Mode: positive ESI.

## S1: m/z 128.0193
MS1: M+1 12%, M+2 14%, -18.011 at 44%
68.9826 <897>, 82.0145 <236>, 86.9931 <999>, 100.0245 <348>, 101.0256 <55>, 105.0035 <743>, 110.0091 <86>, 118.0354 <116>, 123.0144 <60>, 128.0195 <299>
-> Probably not a sample metabolite as such: magnesium adduct ion, MgC3H6NO3+. Elutes at 23 s. CE 40.

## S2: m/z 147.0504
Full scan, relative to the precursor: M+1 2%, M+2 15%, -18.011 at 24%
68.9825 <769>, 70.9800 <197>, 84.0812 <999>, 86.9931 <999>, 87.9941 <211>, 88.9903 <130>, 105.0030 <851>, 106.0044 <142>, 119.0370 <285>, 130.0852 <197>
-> Probably not a sample metabolite as such: magnesium adduct ion, MgC4H11O4+. Elutes at 23 s. CE 40.

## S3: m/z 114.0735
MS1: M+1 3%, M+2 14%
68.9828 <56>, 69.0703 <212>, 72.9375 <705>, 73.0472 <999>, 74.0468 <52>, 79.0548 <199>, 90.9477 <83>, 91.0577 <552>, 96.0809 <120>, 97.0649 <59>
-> No confident formula. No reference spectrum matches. Elutes at 23 s. CE 40.

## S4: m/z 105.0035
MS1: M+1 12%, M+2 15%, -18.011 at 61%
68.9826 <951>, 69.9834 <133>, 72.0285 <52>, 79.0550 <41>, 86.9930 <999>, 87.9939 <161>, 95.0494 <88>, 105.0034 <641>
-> Precursor loses H2O to 86.9930, 2 H2O to 68.9826. No confident formula. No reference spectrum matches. Elutes at 23 s. CE 40.

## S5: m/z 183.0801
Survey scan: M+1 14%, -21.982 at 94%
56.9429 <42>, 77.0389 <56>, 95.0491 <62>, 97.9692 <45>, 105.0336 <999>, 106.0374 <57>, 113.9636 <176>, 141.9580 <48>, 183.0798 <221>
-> [M+H]+ of C13H10O; a weak lead is Benzophenone, O=C(c1ccccc1)c1ccccc1 or something close to it. Elutes at 24 s. CE 40.
Assigned peaks: 183.0798 = precursor; 105.0336 = C7H5O+ loss of C6H6; 95.0491 = C6H7O+ loss of C7H4; 77.0389 = C6H5+
Possible structures for C13H10O [M+H]+ (probability): Benzophenone, O=C(c1ccccc1)c1ccccc1, p=0.48; none of these, p=0.52

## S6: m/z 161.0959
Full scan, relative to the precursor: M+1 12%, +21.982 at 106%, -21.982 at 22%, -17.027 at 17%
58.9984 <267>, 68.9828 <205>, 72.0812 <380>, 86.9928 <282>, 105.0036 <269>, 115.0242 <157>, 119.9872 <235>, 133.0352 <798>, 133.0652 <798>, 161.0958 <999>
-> Precursor loses C2H4 to 133.0652. No confident formula. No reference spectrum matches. Elutes at 24 s. CE 40.

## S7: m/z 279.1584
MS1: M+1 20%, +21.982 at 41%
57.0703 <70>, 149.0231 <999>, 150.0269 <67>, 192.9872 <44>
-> [M+H]+ of C16H22O4; a weak lead is Dibutyl phthalate, CCCCOC(=O)c1ccccc1C(=O)OCCCC or something close to it. Elutes at 24 s. CE 40.
Assigned peaks: 149.0231 = C8H5O3+; 57.0703 = C4H9+
Possible structures for C16H22O4 [M+H]+ (probability): Dibutyl phthalate, CCCCOC(=O)c1ccccc1C(=O)OCCCC, p=0.66; Diisobutyl phthalate, CC(C)COC(=O)c1ccccc1C(=O)OCC(C)C, p=0.08; none of these, p=0.26

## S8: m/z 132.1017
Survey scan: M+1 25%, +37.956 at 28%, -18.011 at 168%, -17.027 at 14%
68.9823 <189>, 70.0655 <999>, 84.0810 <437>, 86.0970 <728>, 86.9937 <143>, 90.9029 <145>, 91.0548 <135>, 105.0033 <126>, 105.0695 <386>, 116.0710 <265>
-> Precursor loses CH2O2 to 86.0970. Fragments with one fitting formula: 116.0710 C5H10NO2+, 86.0970 C5H12N+, 84.0810 C5H10N+, 70.0655 C4H8N+. Possible markers: 86.0970 (leucine or isoleucine immonium), 84.0810 (lysine or pipecolate immonium), 70.0655 (proline immonium). No confident formula. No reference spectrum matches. Elutes at 24 s. CE 40.

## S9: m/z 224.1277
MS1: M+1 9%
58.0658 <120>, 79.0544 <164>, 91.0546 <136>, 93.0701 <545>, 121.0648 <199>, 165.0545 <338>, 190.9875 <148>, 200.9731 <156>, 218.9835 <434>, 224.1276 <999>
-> Best ion formula, uncertain: C12H18NO3+. A better scan would help confirm this. Elutes at 25 s. CE 40.
Assigned peaks: 224.1276 = precursor; 165.0545 = C9H9O3+ loss of C3H9N; 121.0648 = C8H9O+; 93.0701 = C7H9+; 91.0546 = C7H7+; 79.0544 = C6H7+; 58.0658 = C3H8N+

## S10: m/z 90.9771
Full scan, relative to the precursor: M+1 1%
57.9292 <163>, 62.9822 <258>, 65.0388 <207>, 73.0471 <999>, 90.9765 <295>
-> Likely siloxane background ion. A better scan would help confirm this. Elutes at 26 s. CE 40.

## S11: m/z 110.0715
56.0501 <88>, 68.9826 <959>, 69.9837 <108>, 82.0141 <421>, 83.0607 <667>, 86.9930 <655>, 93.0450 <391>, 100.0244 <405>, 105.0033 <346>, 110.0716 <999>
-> The ion is C5H8N3+. May be an in-source fragment. Much of the strong signal is not assigned to this ion. The spectrum may be mixed. Elutes at 26 s. CE 40.

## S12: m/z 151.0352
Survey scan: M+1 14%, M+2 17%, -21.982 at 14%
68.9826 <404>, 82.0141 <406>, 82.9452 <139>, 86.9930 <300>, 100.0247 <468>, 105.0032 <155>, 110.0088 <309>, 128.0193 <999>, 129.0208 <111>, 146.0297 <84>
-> Probably not a sample metabolite as such: magnesium adduct ion, MgC5H7N2O2+. Elutes at 26 s. CE 40.

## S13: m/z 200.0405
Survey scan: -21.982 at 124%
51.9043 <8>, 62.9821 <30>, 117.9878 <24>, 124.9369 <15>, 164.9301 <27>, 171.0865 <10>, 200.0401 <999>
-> Likely inorganic or metal-containing ion. Elutes at 26 s. CE 40.

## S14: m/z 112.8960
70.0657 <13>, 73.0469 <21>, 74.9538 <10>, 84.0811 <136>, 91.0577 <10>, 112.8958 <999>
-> No confident formula. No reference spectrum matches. Elutes at 26 s. CE 40.

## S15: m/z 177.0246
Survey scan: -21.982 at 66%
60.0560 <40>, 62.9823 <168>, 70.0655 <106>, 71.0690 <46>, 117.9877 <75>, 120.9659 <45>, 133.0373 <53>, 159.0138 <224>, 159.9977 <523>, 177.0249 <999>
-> Precursor loses NH3 to 159.9977, H2O to 159.0138. No confident formula. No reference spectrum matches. Elutes at 27 s. CE 40.

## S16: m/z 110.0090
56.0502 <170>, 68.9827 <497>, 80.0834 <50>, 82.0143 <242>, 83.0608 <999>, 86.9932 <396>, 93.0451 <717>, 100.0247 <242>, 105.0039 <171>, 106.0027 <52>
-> Probably not a sample metabolite as such: magnesium adduct ion, MgC3H4NO2+. The spectrum may be mixed. Elutes at 27 s. CE 40.

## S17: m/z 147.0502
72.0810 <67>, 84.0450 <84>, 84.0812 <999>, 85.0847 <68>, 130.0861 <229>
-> No confident formula. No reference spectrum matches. The spectrum may be mixed. Elutes at 27 s. CE 40.

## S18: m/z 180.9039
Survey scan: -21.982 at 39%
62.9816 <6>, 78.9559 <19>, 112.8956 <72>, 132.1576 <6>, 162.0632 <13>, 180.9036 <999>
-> Likely inorganic or metal-containing ion. Elutes at 27 s. CE 40.

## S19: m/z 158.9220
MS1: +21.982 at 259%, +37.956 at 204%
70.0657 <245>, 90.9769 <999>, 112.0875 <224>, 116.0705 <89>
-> Likely inorganic or metal-containing ion. A better scan would help confirm this. Elutes at 27 s. CE 40.

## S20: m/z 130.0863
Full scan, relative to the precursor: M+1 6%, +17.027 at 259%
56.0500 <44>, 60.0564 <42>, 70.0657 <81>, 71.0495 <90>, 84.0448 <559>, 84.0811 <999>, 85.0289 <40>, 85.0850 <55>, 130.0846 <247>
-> [M+H]+ of C6H11NO2; best candidate, uncertain: Pipecolic acid, O=C(O)C1CCCCN1. Class: Carboxylic acids and derivatives. Elutes at 27 s. CE 40.
Assigned peaks: 85.0289 = C4H5O2+ loss of C2H7N; 84.0811 = C5H10N+ loss of CH2O2; 84.0448 = C4H6NO+ loss of C2H6O; 71.0495 = C4H7O+ loss of C2H5NO; 70.0657 = C4H8N+ loss of C2H4O2; 56.0500 = C3H6N+ loss of C3H6O2
Possible structures for C6H11NO2 [M+H]+ (probability): Pipecolic acid, O=C(O)C1CCCCN1, p=0.69; none of these, p=0.31

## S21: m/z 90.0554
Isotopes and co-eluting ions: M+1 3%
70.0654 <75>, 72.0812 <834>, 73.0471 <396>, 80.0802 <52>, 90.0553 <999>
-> Likely siloxane background ion. A better scan would help confirm this. Elutes at 28 s. CE 40.

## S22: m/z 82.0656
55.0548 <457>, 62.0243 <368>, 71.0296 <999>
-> Precursor loses HCN to 55.0548. Fragments with one fitting formula: 55.0548 C4H7+. No confident formula. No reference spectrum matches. The spectrum may be mixed. Elutes at 29 s. CE 40.

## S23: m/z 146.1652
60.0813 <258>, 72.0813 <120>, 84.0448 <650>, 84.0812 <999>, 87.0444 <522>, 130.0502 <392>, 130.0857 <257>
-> The ion is C7H20N3+. Much of the strong signal is not assigned to this ion. The spectrum may be mixed. Elutes at 29 s. CE 40.

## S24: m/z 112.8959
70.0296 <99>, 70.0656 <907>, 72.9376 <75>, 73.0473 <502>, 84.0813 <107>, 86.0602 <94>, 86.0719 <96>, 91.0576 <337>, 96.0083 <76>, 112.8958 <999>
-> No confident formula. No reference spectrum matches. Elutes at 30 s. CE 40.

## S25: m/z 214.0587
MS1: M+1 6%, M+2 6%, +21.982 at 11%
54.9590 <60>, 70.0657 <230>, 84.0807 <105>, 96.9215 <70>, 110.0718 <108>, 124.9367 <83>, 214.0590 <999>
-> [M+K]+ of C6H13N3O3, probably Citrulline, NC(=O)NCCCC(N)C(=O)O. Class: Carboxylic acids and derivatives. This ion alone may not settle the call. Elutes at 30 s. CE 40.
Assigned peaks: 214.0590 = precursor; 110.0718 = C5H8N3+; 84.0807 = C5H10N+; 70.0657 = C4H8N+; 54.9590 = KO+

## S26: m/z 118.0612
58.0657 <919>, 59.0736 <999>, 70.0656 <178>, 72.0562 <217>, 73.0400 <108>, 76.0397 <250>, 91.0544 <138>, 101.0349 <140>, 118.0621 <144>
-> Ion C3H8N3O2+, likely [M+H]+ of C3H7N3O2; structure open. The spectrum may be mixed. Elutes at 30 s. CE 40.

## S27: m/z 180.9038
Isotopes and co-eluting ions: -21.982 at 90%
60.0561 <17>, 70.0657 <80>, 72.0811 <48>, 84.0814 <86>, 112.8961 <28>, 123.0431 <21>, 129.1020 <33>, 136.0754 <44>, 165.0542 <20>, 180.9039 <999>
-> Likely inorganic or metal-containing ion. A better scan would help confirm this. Elutes at 30 s. CE 40.

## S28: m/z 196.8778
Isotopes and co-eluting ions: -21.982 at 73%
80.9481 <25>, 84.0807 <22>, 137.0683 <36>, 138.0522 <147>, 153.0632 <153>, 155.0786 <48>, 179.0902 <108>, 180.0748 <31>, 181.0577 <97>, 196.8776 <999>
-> Likely inorganic or metal-containing ion. A better scan would help confirm this. Elutes at 30 s. CE 40.

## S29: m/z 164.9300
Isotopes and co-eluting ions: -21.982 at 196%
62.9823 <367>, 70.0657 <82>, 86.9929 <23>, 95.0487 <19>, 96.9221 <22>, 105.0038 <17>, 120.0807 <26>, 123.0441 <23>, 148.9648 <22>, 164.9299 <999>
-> No confident formula. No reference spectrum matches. Elutes at 30 s. CE 40.

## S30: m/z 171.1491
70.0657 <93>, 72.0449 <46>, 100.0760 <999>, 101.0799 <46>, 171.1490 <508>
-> Ion C9H19N2O+, likely [M+H]+ of C9H18N2O; structure open. The spectrum may be mixed. Elutes at 30 s. CE 40.
Assigned peaks: 171.1490 = precursor; 100.0760 = C5H10NO+ loss of C4H9N; 72.0449 = C3H6NO+ loss of C6H13N; 70.0657 = C4H8N+
Possible structures for C9H18N2O [M+H]+ (probability): N-(3-pyrrolidin-1-ylpropyl)acetamide, CC(=O)NCCCN1CCCC1 (in silico), p=0.11; none of these, p=0.89

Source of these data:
Organism: Homo sapiens
MS platform: Thermo Orbitrap Exploris 120
Preparation in this study: 10 uL whole blood extracted with 90 uL cold 5:3:2 methanol:acetonitrile:water, vortexed, centrifuged; positive mode dried and resuspended in 0.1% formic acid. C18 reversed phase LC, Orbitrap full MS 65-975 m/z, 120,000 resolution.
Method: positive ion mode, C18
Material: whole blood
Sample: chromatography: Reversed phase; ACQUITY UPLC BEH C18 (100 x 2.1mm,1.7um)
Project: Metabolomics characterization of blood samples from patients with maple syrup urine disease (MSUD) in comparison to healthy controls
